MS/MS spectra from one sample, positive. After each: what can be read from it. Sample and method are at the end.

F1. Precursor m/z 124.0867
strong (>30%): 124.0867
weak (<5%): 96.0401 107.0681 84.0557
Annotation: Tentative composition C6H10N3+. Eluted at 5.8 min.

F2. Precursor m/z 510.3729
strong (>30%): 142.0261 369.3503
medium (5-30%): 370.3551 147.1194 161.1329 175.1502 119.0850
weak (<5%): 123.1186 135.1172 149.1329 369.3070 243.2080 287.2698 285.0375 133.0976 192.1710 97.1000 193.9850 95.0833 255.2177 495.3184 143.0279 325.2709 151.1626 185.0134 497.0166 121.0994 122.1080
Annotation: [M+H]+ of C29H52NO4P; probably CC(C)CCCC(C)C1CCC2C3CC=C4CC(OP(=O)(O)OCCN)CCC4(C)C3CCC12C or a near isomer. Class: Steroids and steroid derivatives. Eluted at 5.8 min.
Chance of each structure for C29H52NO4P [M+H]+: CC(C)CCCC(C)C1CCC2C3CC=C4CC(OP(=O)(O)OCCN)CCC4(C)C3CCC12C 0.17; something else 0.83
Assigned peaks: 119.0850 C9H11+; 142.0261 C2H9NO4P+; 161.1329 C12H17+; 369.3503 C27H45+

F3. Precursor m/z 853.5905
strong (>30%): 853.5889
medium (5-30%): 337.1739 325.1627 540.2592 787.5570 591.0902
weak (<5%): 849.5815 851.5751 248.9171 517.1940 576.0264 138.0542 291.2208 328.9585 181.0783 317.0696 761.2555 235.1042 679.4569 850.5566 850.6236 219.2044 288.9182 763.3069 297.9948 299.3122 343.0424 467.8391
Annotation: Tentative composition C42H86NaO15+. Another ion of the same compound would help confirm this. Eluted at 5.9 min.

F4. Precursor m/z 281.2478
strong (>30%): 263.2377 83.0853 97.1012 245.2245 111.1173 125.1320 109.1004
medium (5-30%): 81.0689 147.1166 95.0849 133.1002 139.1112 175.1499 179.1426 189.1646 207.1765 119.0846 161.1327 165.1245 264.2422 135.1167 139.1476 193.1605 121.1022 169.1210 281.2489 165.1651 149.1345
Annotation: C18H33O2+; most likely C18H32O2 as [M+H]+. No structure assigned. Class: Fatty Acyls. Eluted at 6.0 min.
Assigned peaks: 81.0689 C6H9+; 83.0853 C6H11+; 95.0849 C7H11+; 97.1012 C7H13+; 109.1004 C8H13+; 111.1173 C8H15+; 119.0846 C9H11+; 121.1022 C9H13+; 125.1320 C9H17+; 133.1002 C10H13+; 135.1167 C10H15+; 139.1112 C9H15O+; 139.1476 C10H19+; 147.1166 C11H15+; 165.1651 C12H21+; 179.1426 C12H19O+; 263.2377 C18H31O+ loss of H2O; 281.2489 C18H33O2+ precursor

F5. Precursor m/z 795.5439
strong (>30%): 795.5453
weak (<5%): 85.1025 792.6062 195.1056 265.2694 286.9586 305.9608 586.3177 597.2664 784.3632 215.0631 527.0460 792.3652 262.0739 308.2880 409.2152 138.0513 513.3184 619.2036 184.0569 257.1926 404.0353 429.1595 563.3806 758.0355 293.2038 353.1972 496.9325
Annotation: Tentative composition C39H80NaO14+. Another ion of the same compound would help confirm this. Eluted at 5.7 min.

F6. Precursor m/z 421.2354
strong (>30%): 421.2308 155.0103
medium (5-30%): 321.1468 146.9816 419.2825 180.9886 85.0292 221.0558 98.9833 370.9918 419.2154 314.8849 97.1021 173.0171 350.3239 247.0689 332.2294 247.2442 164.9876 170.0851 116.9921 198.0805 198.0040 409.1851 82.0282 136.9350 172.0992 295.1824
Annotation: Tentatively Tri(butoxyethyl)phosphate, CCCCOCCOP(=O)(OCCOCCCC)OCCOCCCC (C18H39O7P, [M+Na]+). A better scan would help confirm this. Eluted at 5.9 min.
Chance of each structure for C18H39O7P [M+Na]+: Tri(butoxyethyl)phosphate, CCCCOCCOP(=O)(OCCOCCCC)OCCOCCCC 0.55; something else 0.45
Assigned peaks: 85.0292 C4H5O2+; 97.1021 C7H13+; 146.9816 C2H5NaO4P+; 247.0689 C8H17NaO5P+; 421.2308 C18H39NaO7P+ precursor

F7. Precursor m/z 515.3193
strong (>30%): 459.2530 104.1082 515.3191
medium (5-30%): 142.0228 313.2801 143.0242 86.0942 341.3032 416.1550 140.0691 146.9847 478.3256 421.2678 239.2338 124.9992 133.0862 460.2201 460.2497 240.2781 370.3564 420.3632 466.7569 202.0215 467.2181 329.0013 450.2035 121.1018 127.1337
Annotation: By mass alone: 121.1018 C9H13+, 104.1082 C5H14NO+. Eluted at 6.2 min.

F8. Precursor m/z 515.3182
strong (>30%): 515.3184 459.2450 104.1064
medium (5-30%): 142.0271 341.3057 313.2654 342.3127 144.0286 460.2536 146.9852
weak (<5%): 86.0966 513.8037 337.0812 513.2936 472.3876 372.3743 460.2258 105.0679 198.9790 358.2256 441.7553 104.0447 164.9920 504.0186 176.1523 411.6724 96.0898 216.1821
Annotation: By mass alone: 104.1064 C5H14NO+, 86.0966 C5H12N+. Eluted at 6.1 min.

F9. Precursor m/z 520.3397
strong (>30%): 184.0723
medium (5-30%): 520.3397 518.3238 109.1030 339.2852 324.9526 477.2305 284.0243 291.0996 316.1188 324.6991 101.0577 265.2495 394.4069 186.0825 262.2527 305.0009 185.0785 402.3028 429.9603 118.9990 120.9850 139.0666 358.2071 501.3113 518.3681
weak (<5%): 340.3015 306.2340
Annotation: A weak lead: LPC 18:2, C26H50NO7P, [M+H]+. Eluted at 5.7 min.
Assigned peaks: 184.0723 C5H15NO4P+; 262.2527 C18H32N+; 291.0996 C12H20O6P+; 340.3015 C24H38N+; 402.3028 C25H40NO3+; 520.3397 C26H51NO7P+ precursor

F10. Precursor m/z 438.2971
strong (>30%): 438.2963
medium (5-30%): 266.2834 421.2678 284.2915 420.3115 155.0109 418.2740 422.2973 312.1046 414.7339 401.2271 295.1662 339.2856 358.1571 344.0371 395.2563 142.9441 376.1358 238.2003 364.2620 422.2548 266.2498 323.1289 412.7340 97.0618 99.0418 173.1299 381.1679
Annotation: Ion formula C21H45NO6P+; adduct and structure open. A better scan would help confirm this. Eluted at 6.2 min.

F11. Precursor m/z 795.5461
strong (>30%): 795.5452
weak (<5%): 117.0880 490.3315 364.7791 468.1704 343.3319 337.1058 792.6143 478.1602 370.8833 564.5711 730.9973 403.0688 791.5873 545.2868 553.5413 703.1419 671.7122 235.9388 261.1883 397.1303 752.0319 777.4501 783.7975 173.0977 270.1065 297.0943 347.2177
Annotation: Tentative composition C39H80NaO14+. Another ion of the same compound would help confirm this. Eluted at 5.7 min.

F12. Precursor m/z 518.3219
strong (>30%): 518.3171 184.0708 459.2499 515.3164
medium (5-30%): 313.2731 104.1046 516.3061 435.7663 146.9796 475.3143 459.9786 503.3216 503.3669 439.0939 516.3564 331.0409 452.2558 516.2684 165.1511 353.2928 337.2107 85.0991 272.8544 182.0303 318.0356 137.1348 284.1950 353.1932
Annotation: Mass differences fit HNCO to 475.3143, C3H9N to 459.2499. Eluted at 6.1 min.

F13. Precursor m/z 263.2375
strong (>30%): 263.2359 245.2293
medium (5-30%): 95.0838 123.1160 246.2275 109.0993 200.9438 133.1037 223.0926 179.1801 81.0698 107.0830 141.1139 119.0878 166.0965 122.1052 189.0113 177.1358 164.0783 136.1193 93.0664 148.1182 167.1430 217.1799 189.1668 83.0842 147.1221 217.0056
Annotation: Ion formula C18H31O+; adduct and structure open. Eluted at 6.0 min.

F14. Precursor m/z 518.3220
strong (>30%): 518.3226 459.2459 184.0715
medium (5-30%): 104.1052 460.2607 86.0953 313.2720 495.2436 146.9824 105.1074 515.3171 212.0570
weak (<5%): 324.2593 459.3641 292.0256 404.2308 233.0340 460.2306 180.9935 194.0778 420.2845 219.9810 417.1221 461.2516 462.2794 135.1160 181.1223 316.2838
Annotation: A weak lead: LPC 16:0, C24H50NO7P, [M+Na]+. Eluted at 6.1 min.
Assigned peaks: 86.0953 C5H12N+; 135.1160 C10H15+; 146.9824 C2H5NaO4P+; 181.1223 C11H17O2+; 313.2720 C19H37O3+; 316.2838 C18H38NO3+; 459.2459 C21H41NaO7P+ loss of C3H9N; 518.3226 C24H50NNaO7P+ precursor

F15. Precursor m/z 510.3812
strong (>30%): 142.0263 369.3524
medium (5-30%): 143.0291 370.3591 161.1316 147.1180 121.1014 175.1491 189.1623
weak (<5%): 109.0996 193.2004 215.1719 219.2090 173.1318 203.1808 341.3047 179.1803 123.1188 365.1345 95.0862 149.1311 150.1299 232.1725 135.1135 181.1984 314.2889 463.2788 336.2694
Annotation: By mass alone: 147.1180 C11H15+, 121.1014 C9H13+. Eluted at 5.9 min.

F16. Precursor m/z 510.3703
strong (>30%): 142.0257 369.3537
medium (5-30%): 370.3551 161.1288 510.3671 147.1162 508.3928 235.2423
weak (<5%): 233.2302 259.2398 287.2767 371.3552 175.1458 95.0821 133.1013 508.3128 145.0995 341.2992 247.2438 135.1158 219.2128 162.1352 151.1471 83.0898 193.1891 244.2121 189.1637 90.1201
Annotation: [M+H]+ of C29H52NO4P; probably CC(C)CCCC(C)C1CCC2C3CC=C4CC(OP(=O)(O)OCCN)CCC4(C)C3CCC12C or a near isomer. Class: Steroids and steroid derivatives. Eluted at 5.8 min.
Chance of each structure for C29H52NO4P [M+H]+: CC(C)CCCC(C)C1CCC2C3CC=C4CC(OP(=O)(O)OCCN)CCC4(C)C3CCC12C 0.17; something else 0.83
Assigned peaks: 133.1013 C10H13+; 142.0257 C2H9NO4P+; 147.1162 C11H15+; 235.2423 C17H31+; 369.3537 C27H45+; 510.3671 C29H53NO4P+ precursor

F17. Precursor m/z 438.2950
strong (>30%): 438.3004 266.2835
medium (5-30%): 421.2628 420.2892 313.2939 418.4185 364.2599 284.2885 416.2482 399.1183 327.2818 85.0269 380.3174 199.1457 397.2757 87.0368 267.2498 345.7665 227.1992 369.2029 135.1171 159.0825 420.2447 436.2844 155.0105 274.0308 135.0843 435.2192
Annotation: Tentative composition C21H45NO6P+. A better scan would help confirm this. Eluted at 6.2 min.

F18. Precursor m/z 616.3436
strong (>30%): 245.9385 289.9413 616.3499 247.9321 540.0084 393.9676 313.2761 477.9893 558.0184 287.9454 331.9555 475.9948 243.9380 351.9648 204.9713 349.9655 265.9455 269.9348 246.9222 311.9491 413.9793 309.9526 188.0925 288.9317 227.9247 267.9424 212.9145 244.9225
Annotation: Tentative composition C27H55NO12P+. A better scan would help confirm this. Much of the strong signal is not assigned to this ion. Eluted at 5.7 min.

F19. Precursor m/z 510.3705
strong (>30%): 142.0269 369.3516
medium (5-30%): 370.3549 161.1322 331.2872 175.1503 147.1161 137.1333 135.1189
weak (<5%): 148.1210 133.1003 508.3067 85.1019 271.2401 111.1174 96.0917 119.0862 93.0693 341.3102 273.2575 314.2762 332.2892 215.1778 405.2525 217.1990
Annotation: [M+H]+ of C29H52NO4P; probably CC(C)CCCC(C)C1CCC2C3CC=C4CC(OP(=O)(O)OCCN)CCC4(C)C3CCC12C or a near isomer. Class: Steroids and steroid derivatives. Eluted at 6.1 min.
Chance of each structure for C29H52NO4P [M+H]+: CC(C)CCCC(C)C1CCC2C3CC=C4CC(OP(=O)(O)OCCN)CCC4(C)C3CCC12C 0.17; something else 0.83
Assigned peaks: 137.1333 C10H17+; 142.0269 C2H9NO4P+; 147.1161 C11H15+; 161.1322 C12H17+; 369.3516 C27H45+

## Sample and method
Organism or sample type: Homo sapiens
Instrument: impact
Method: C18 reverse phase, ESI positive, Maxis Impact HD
Clinical group: healthy
Extract: ethanol-water (9:1)
Material: feces
Time: day 6
Data set: Malawi Legume Study
